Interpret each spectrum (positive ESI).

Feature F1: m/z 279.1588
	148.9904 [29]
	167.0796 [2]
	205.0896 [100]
Tentative composition C16H23O4+. Much of the strong signal is not assigned to this ion. Eluted at 760 s.

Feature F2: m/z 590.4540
	104.1069 [100] C5H14NO+
	125.0000 [3]
	133.0859 [3]
	184.0735 [22] C5H15NO4P+
	291.2324 [2]
	590.4550 [63] precursor
Tentatively the lipid LPC O-24:2 (C32H64NO6P, [M+H]+). (p = 0.67). Eluted at 769 s.

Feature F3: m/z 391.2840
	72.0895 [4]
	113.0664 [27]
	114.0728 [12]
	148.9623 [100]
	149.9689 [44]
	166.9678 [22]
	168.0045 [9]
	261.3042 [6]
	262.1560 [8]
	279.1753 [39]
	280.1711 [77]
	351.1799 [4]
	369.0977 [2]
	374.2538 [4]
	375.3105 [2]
Tentative composition C24H39O4+. This scan alone may not settle the call. Much of the strong signal is not assigned to this ion. Eluted at 777 s.

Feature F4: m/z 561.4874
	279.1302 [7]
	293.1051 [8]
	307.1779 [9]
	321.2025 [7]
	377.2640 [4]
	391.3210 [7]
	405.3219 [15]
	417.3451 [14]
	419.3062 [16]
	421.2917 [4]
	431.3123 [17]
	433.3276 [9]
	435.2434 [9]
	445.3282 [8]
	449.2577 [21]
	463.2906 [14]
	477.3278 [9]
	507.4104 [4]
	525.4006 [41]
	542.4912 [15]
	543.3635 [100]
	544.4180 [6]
Composition C36H65O4+; not identified further. This scan alone may not settle the call. Much of the strong signal is not assigned to this ion. Eluted at 778 s.

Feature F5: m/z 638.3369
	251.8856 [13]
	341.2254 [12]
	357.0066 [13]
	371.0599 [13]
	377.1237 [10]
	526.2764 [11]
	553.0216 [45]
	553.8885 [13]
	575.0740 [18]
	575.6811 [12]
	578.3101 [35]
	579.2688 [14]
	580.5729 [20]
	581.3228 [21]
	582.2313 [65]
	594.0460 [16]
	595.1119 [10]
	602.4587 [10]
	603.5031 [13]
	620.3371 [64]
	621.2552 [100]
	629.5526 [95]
Tentative composition C33H54NO7P2+. Another ion of the same compound would help confirm this. Much of the strong signal is not assigned to this ion. Eluted at 784 s.

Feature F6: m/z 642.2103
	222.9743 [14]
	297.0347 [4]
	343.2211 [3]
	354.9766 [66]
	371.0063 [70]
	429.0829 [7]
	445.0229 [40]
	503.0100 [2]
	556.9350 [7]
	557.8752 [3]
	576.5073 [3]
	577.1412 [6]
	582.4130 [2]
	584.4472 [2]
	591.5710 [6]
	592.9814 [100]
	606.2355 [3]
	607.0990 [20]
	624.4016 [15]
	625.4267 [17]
Likely siloxane background ion. This scan alone may not settle the call. (p = 0.93). Eluted at 788 s.

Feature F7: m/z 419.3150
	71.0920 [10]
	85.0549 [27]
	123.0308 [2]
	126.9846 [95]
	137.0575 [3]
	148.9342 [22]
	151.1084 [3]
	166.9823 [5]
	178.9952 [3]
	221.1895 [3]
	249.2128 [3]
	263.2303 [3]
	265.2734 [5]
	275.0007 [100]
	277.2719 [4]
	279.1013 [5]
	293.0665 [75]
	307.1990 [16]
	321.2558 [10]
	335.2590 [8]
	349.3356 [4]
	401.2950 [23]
Composition C26H43O4+; not identified further. This scan alone may not settle the call. Much of the strong signal is not assigned to this ion. Eluted at 807 s.

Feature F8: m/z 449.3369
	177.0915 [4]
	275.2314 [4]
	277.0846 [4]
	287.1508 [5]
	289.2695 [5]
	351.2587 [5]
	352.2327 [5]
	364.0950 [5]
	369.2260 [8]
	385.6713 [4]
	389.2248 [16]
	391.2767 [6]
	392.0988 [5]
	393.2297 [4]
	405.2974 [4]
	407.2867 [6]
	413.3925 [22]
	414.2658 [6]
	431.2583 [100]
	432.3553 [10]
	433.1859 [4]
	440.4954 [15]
Tentative composition C26H45N2O4+. This scan alone may not settle the call. Much of the strong signal is not assigned to this ion. Eluted at 811 s.

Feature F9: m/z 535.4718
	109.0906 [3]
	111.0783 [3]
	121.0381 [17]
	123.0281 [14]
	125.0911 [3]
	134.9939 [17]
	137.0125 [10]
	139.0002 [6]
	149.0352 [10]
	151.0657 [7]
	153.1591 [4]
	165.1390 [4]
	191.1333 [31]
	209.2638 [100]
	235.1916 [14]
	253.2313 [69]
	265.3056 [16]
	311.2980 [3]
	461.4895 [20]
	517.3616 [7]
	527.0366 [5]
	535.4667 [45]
Composition C34H63O4+; not identified further. This scan alone may not settle the call. Much of the strong signal is not assigned to this ion. Eluted at 819 s.

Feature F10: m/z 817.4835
	265.0195 [2]
	282.9454 [100] C4H5NaO11P+
	535.4296 [34] C33H60O3P+
	547.0897 [2]
	557.3945 [32] C29H59NaO6P+
	575.4094 [6] C31H60O7P+
	799.6307 [3]
	800.5505 [3]
C40H75NaO13P+; most likely C40H75O13P as [M+Na]+. No structure assigned. Likely class: Glycerophospholipids. This scan alone may not settle the call. (p = 0.86). Eluted at 824 s.

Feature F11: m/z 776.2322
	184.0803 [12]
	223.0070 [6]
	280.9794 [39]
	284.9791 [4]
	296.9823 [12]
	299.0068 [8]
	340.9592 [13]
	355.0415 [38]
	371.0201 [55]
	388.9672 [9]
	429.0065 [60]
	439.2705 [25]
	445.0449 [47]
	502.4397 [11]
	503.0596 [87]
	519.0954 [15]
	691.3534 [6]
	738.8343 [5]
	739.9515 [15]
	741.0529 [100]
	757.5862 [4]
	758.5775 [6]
Likely siloxane background ion. This scan alone may not settle the call. (p = 0.93). Eluted at 832 s.

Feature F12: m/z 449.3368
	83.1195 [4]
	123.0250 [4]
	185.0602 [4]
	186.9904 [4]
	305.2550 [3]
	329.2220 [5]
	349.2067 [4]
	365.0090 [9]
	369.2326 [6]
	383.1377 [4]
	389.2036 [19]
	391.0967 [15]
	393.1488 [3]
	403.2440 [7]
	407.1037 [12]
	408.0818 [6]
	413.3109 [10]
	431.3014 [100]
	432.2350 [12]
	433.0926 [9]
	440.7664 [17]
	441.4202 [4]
Tentative composition C26H45N2O4+. Eluted at 838 s.

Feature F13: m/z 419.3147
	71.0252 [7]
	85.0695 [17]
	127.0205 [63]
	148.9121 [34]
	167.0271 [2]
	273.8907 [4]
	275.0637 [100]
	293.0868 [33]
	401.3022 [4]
Composition C26H43O4+; not identified further. This scan alone may not settle the call. Much of the strong signal is not assigned to this ion. Eluted at 840 s.

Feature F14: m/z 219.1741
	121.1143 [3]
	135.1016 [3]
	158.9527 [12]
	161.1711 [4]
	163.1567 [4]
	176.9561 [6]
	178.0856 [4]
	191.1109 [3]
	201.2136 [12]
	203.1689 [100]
Tentative composition C15H23O+. This scan alone may not settle the call. Much of the strong signal is not assigned to this ion. Eluted at 850 s.

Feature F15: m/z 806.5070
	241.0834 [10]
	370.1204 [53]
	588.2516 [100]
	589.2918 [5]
Tentative composition C48H69N3NaO6+. This scan alone may not settle the call. Much of the strong signal is not assigned to this ion. Eluted at 852 s.

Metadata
Sample origin: Homo sapiens
Mass spectrometer: LTQ Velos ETD
Study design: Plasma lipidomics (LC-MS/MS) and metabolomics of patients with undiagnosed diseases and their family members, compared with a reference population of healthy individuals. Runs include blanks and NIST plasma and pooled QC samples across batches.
Material: blood plasma
Clinical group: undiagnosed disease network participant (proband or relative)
Method: LC-MS/MS lipidomics, positive mode
Study: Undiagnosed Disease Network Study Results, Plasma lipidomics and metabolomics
